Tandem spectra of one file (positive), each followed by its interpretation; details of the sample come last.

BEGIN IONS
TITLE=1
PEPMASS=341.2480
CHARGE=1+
60.0812 12
67.0545 3
81.0700 7 C6H9+
84.0807 3
85.0285 100 C4H5O2+
86.0318 7
91.0543 3
93.0698 4
95.0855 9 C7H11+
103.0390 2
105.0698 3
107.0855 3
119.0855 5 C9H11+
133.1013 3
135.1167 6 C10H15+
137.1326 6 C10H17+
144.1019 4
151.1117 6 C10H15O+
151.1481 4
161.1325 12 C12H17+
162.0758 3
162.1358 2
171.1163 2
179.1430 8 C12H19O+
189.1236 3
254.1211 3
281.1743 5
282.1761 2
341.2505 30 C23H33O2+ (precursor)
END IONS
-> Ion formula probably C23H33O2+. (p = 0.74). RT 276 s.

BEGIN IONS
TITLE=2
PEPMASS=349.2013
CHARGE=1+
69.0700 12 C5H9+
81.0700 21 C6H9+
83.0856 22 C6H11+
95.0856 29 C7H11+
99.0801 13 C6H11O+
105.0698 9 C8H9+
107.0854 46 C8H11+
109.1014 10 C8H13+
114.0662 9
121.1013 13 C9H13+
123.0801 10 C8H11O+
123.1171 9 C9H15+
133.1010 12 C10H13+
135.0805 23 C9H11O+
137.0960 9 C9H13O+
145.1011 30 C11H13+
147.0807 21 C10H11O+
151.0758 11 C9H11O2+
169.0857 9 C9H13O3+
173.0962 40 C12H13O+
175.1118 30 C12H15O+
183.1172 9 C14H15+
187.1116 12 C13H15O+
191.1062 11 C12H15O2+
202.1078 10
241.1104 9
267.0896 9
267.1738 30 C19H23O+ (loss of CH6O4)
285.1000 29
285.1849 100 C19H25O2+ (loss of CH2O2 + H2O)
295.1678 23
303.1118 42
303.1943 22 C19H27O3+ (loss of CH2O2)
313.1794 60 C20H25O3+ (loss of 2 H2O)
331.1901 26 C20H27O4+ (loss of H2O)
349.1993 34 C20H29O5+ (precursor)
END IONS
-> C20H29O5+; most likely C20H28O5 as [M+H]+. No structure assigned. (p = 0.79). RT 291 s.

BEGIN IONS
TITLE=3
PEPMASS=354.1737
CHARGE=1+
50.9726 5
61.0400 8
81.0698 14 C6H9+
85.0284 100 C4H5O2+
95.0858 8 C7H11+
105.0696 7 C8H9+
107.0855 7 C8H11+
109.0154 5
109.1011 10 C8H13+
114.0662 7
119.0853 9 C9H11+
123.1170 13 C9H15+
132.8993 6
135.0805 7 C9H11O+
147.1172 8 C11H15+
149.0964 6 C10H13O+
163.1119 8 C11H15O+
176.0010 6
184.0958 7 C9H14NO3+
191.1432 15 C13H19O+
225.1629 7
243.1747 7
271.2379 6
295.1539 7
295.1873 7
308.8987 9
336.2194 8
END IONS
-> Ion formula probably C14H28NO9+. This spectrum alone may not be enough to confirm it. (p = 0.50). RT 293 s.

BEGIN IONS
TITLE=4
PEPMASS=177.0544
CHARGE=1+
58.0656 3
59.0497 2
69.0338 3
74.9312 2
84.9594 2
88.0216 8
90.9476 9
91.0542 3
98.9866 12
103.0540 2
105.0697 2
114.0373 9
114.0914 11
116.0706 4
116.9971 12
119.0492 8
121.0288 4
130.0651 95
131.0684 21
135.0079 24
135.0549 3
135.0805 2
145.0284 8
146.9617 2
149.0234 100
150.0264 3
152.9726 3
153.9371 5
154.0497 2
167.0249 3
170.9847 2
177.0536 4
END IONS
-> Ion formula probably C10H9O3+. Possibly formed in the source. RT 295 s.

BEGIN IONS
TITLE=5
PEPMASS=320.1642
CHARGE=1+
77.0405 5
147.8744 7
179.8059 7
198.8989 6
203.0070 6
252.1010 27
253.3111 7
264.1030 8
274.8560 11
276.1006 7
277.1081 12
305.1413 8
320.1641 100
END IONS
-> Ion formula probably C21H22NO2+. RT 403 s.

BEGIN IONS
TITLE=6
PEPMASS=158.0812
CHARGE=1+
55.0547 34 C4H7+
55.9349 4
56.0500 9 C3H6N+
68.0499 11 C4H6N+ (loss of C3H6O3)
69.0702 5 C5H9+ (loss of C2H3NO3)
70.0654 31 C4H8N+ (loss of C3H4O3)
74.9311 5
74.9379 17
76.9333 15
83.0493 92 C5H7O+ (loss of C2H5NO2)
84.0445 9 C4H6NO+ (loss of C3H6O2)
84.0809 4 C5H10N+ (loss of C2H2O3)
86.0600 4 C4H8NO+ (loss of C3H4O2)
86.0965 9 C5H12N+ (loss of C2O3)
94.9435 8
95.0491 4 C6H7O+ (loss of CH5NO2)
98.0600 49 C5H8NO+ (loss of C2H4O2)
99.0438 5 C5H7O2+ (loss of C2H5NO)
102.0913 11 C5H12NO+ (loss of C2O2)
111.0551 7
112.0756 45 C6H10NO+ (loss of CH2O2)
112.1121 29
113.0598 5 C6H9O2+ (loss of CH3NO)
114.0662 100
115.9641 46
116.0705 34 C5H10NO2+ (loss of C2H2O)
116.9972 5
117.9594 42
128.9506 5
133.9747 16
135.0075 14
135.9453 4
135.9701 19
140.0705 22 C7H10NO2+ (loss of H2O)
146.9610 4
158.0813 34 C7H12NO3+ (precursor)
END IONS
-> C7H12NO3+; most likely C7H11NO3 as [M+H]+. No structure assigned. (p = 0.81). RT 405 s.
Ranked candidates for C7H11NO3 [M+H]+: Paramethadione, CCC1(C)OC(=O)N(C)C1=O (0.08); Tiglylglycine, CC=C(C)C(=O)NCC(=O)O (0.08); CC(C)=CC(=O)NCC(=O)O (0.04); something else (0.80)

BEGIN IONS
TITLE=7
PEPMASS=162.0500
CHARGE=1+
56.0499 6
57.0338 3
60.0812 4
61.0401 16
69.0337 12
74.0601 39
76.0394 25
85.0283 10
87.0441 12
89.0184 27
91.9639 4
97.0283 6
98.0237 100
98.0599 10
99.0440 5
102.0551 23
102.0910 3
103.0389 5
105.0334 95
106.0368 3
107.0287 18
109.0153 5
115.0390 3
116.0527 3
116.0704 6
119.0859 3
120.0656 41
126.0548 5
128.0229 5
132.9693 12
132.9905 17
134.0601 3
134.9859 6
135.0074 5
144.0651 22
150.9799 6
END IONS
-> Low-mass fragments fit 76.0394 C2H6NO2+. RT 457 s.

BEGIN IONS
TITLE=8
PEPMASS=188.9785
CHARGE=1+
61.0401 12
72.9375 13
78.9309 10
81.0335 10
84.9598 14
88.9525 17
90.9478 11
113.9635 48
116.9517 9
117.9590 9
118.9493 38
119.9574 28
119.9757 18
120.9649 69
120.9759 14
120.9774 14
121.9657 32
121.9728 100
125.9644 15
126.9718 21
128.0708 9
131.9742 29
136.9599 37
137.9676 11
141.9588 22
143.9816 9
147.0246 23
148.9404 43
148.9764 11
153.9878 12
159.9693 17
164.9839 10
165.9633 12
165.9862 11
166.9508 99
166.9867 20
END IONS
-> Likely inorganic or metal-containing ion. (p = 0.80). RT 728 s.

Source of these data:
Organism or sample type: Homo sapiens
MS platform: Q Exactive
Preparation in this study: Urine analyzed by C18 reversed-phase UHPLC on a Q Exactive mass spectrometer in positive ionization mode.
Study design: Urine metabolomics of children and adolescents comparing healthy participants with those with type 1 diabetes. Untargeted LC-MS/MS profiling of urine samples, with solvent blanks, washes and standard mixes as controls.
Clinical group: type 1 diabetes
Material: urine
Method: C18 RP-UHPLC positive mode, Q Exactive
Study: SEED Grants - - Urine
